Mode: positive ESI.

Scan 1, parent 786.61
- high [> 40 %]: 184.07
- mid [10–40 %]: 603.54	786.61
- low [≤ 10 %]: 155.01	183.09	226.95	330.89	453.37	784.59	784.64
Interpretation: Best ion formula, uncertain: C44H85NO8P+. RT = 9.4 min

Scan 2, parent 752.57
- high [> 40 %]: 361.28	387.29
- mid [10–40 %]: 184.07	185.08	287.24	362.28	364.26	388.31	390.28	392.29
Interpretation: Best ion formula, uncertain: C43H79NO7P+. RT = 9.4 min

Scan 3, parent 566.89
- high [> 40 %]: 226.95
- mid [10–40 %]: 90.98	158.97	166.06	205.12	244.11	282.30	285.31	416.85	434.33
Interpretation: Likely salt cluster ion: C8O8F12Na5+. This scan alone may not settle the call. Estimated probability 0.83. RT = 9.4 min

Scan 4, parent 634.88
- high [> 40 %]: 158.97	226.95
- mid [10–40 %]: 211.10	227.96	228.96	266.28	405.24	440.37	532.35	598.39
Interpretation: Likely inorganic or metal-containing ion. This scan alone may not settle the call. Estimated probability 0.78. RT = 9.5 min

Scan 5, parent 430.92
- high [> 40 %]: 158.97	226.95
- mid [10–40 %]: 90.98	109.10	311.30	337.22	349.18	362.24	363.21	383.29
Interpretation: Likely inorganic or metal-containing ion. This scan alone may not settle the call. Estimated probability 0.77. RT = 9.5 min

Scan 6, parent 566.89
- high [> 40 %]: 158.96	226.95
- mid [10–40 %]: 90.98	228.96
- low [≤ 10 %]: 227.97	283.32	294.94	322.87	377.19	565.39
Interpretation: Likely salt cluster ion: C8O8F12Na5+. This scan alone may not settle the call. Estimated probability 0.83. RT = 9.5 min

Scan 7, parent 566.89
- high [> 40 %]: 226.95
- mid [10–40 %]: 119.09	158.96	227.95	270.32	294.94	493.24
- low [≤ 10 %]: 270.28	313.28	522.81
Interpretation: Likely salt cluster ion: C8O8F12Na5+. This scan alone may not settle the call. Estimated probability 0.83. RT = 9.5 min

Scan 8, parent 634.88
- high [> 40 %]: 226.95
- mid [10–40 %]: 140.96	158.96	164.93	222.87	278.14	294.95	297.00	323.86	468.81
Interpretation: Likely inorganic or metal-containing ion. Estimated probability 0.65. RT = 9.5 min

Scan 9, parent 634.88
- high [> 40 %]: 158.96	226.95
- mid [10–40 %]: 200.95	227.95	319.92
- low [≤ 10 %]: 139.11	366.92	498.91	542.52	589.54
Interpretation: Likely inorganic or metal-containing ion. Estimated probability 0.65. RT = 9.6 min

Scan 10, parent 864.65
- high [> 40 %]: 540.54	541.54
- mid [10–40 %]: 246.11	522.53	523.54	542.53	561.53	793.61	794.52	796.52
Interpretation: Best ion formula, uncertain: C46H90NO13+. RT = 9.6 min

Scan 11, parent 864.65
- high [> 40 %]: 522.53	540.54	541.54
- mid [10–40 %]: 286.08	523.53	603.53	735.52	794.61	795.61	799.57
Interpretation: Best ion formula, uncertain: C46H90NO13+. RT = 9.6 min

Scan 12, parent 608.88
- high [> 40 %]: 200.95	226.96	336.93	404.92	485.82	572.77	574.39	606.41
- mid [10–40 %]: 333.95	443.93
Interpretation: Likely inorganic or metal-containing ion. Estimated probability 0.65. RT = 9.7 min

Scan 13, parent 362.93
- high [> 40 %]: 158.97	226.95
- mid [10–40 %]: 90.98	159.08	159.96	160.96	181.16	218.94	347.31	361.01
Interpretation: Likely inorganic or metal-containing ion. Estimated probability 0.65. RT = 9.9 min

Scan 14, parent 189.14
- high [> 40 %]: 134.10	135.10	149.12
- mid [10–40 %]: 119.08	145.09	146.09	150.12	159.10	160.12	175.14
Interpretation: The ion is C12H17N2+. This scan alone may not settle the call. RT = 9.9 min

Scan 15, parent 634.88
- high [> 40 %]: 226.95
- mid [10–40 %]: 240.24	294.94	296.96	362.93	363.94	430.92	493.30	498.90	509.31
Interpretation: Likely inorganic or metal-containing ion. This scan alone may not settle the call. Estimated probability 0.78. RT = 10.0 min

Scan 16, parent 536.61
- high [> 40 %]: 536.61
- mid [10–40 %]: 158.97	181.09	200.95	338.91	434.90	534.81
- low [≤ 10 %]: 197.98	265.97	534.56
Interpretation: Likely inorganic or metal-containing ion. Estimated probability 0.65. RT = 10.1 min

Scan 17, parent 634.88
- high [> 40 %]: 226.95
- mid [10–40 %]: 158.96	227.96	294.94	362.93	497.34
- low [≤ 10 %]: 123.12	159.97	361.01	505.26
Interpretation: Likely inorganic or metal-containing ion. This scan alone may not settle the call. Estimated probability 0.77. RT = 10.1 min

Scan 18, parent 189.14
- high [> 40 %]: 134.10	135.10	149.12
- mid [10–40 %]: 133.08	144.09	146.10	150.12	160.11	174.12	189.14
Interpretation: Best ion formula, uncertain: C12H17N2+. This scan alone may not settle the call. RT = 10.2 min

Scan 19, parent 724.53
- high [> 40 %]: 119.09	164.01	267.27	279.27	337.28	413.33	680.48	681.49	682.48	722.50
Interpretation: Best ion formula, uncertain: C39H76NNaO7P+. This ion alone may not settle the call. RT = 10.2 min

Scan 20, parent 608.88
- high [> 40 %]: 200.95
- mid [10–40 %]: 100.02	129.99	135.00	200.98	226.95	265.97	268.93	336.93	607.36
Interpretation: Likely inorganic or metal-containing ion. Estimated probability 0.65. RT = 10.2 min

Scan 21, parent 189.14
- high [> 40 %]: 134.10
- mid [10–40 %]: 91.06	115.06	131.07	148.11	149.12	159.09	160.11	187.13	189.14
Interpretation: The ion is C12H17N2+. This scan alone may not settle the call. RT = 10.2 min

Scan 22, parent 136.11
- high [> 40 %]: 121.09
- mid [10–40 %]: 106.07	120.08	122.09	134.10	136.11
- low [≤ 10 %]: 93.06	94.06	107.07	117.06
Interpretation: The ion is C9H14N+. This scan alone may not settle the call. Estimated probability 0.98. RT = 10.3 min

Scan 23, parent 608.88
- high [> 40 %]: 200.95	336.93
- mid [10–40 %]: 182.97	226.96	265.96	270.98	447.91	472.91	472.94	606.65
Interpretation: Likely inorganic or metal-containing ion. Estimated probability 0.65. RT = 10.4 min

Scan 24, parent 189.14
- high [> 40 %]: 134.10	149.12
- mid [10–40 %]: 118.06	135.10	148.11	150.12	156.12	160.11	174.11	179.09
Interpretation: Ion C12H17N2+, likely [M+H]+ of C12H16N2; structure open. RT = 10.4 min

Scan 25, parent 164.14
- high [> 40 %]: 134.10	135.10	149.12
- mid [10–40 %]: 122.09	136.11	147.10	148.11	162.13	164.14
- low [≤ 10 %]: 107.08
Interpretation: The ion is C11H18N+. RT = 10.4 min

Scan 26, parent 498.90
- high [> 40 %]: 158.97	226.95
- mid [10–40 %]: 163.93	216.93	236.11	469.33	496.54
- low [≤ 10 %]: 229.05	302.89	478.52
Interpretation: Likely inorganic or metal-containing ion. Estimated probability 0.65. RT = 10.4 min

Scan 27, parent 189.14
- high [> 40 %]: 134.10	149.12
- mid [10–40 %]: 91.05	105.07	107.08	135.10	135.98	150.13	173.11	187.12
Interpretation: Ion C12H17N2+, likely [M+H]+ of C12H16N2; structure open. Estimated probability 0.83. RT = 10.5 min

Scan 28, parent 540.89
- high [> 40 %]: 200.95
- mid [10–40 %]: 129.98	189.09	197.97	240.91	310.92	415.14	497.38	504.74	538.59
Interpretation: Likely inorganic or metal-containing ion. Estimated probability 0.65. RT = 10.5 min

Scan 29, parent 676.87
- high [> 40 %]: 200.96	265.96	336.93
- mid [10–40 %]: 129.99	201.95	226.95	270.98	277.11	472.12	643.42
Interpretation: Likely inorganic or metal-containing ion. Estimated probability 0.65. RT = 10.5 min

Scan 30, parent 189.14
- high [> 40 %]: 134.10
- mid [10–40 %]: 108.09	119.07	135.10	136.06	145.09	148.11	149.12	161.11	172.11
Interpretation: Best ion formula, uncertain: C12H17N2+. This scan alone may not settle the call. RT = 10.5 min

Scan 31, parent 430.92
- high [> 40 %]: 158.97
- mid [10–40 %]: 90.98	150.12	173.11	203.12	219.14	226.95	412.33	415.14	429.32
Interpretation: Likely inorganic or metal-containing ion. This scan alone may not settle the call. Estimated probability 0.75. RT = 10.6 min

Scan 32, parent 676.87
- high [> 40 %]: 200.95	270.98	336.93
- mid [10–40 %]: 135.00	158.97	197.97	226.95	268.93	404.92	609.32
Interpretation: Likely inorganic or metal-containing ion. Estimated probability 0.65. RT = 10.7 min

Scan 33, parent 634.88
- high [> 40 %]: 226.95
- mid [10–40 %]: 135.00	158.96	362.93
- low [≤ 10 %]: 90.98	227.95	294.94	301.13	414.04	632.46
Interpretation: Likely inorganic or metal-containing ion. This scan alone may not settle the call. Estimated probability 0.77. RT = 10.7 min

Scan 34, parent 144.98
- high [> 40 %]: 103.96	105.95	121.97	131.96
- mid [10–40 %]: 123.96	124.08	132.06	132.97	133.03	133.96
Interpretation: Likely inorganic or metal-containing ion. Estimated probability 0.80. RT = 10.8 min

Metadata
Source: Homo sapiens
MS platform: maXis
Study design: Longitudinal sputum samples from cystic fibrosis patients were profiled by untargeted LC-MS/MS to see how the sputum metabolome changes through pulmonary exacerbation, treatment and stable periods. The design also examines patient-to-patient variation, including one patient followed over several exacerbations.
Sample: extract: ethyl acetate then methanol; clinical group: cystic fibrosis; method: Bruker maXis qTOF, positive mode, LC-MS/MS; material: sputum
Dataset: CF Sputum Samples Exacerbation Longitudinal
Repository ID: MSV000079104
